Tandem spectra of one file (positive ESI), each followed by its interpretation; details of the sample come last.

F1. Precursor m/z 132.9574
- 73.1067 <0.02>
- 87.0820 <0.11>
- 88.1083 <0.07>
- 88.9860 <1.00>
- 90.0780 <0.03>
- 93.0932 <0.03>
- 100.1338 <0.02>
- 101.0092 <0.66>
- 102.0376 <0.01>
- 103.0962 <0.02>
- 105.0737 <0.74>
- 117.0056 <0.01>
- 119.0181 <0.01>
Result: Reads as inorganic or metal-containing ion. This scan alone may not settle the call. Retention 639 s.

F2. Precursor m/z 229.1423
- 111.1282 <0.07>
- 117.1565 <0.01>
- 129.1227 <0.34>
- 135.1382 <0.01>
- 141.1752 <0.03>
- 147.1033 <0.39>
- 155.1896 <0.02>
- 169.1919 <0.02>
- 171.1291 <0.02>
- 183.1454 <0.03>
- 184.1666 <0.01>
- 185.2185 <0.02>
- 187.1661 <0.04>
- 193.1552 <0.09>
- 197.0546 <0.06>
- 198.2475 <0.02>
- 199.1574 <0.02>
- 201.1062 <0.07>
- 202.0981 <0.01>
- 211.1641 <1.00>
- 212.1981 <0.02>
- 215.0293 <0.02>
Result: Best ion formula, uncertain: C12H21O4+. This scan alone may not settle the call. Much of the strong signal is not assigned to this ion. Retention 639 s.

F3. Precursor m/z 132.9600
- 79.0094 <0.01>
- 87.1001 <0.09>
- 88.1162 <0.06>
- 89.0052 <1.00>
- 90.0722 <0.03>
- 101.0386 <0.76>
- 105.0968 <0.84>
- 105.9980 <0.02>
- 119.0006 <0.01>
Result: Reads as inorganic or metal-containing ion. This scan alone may not settle the call. Retention 640 s.

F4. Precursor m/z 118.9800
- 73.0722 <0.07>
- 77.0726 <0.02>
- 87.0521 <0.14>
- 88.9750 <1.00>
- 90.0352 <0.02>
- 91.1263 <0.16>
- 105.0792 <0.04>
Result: Reads as inorganic or metal-containing ion. This scan alone may not settle the call. Retention 640 s.

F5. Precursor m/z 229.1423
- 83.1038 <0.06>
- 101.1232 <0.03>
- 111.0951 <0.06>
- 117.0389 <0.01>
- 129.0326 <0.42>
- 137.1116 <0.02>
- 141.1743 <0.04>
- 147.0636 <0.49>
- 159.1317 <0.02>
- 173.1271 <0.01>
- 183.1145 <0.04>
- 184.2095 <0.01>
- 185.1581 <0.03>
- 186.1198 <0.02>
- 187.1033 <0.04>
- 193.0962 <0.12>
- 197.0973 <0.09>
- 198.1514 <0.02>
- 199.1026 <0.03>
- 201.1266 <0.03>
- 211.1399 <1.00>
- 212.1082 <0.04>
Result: Best ion formula, uncertain: C12H21O4+. This scan alone may not settle the call. Much of the strong signal is not assigned to this ion. Retention 640 s.

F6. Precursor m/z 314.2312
- 135.1277 <0.10>
- 144.1373 <0.03>
- 153.1425 <0.18>
- 157.1543 <0.01>
- 171.1682 <0.02>
- 255.2320 <1.00> <C16H31O2+ (CHNO2 lost)>
- 296.2963 <0.02>
Result: Best ion formula, uncertain: C17H32NO4+. This scan alone may not settle the call. Retention 640 s.

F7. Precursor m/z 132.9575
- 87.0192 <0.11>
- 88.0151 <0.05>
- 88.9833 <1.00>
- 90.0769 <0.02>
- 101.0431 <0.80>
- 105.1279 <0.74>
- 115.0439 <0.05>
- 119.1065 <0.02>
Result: Reads as inorganic or metal-containing ion. This scan alone may not settle the call. Retention 640 s.

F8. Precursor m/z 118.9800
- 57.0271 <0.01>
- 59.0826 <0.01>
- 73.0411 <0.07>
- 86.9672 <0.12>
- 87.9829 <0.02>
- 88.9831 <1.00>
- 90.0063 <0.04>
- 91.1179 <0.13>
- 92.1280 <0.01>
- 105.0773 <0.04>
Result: Reads as inorganic or metal-containing ion. This scan alone may not settle the call. Retention 641 s.

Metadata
Organism or sample type: Homo sapiens
Mass spectrometer: LTQ Orbitrap Velos (Thermo Scientific)
This injection: material: maternal plasma
Project: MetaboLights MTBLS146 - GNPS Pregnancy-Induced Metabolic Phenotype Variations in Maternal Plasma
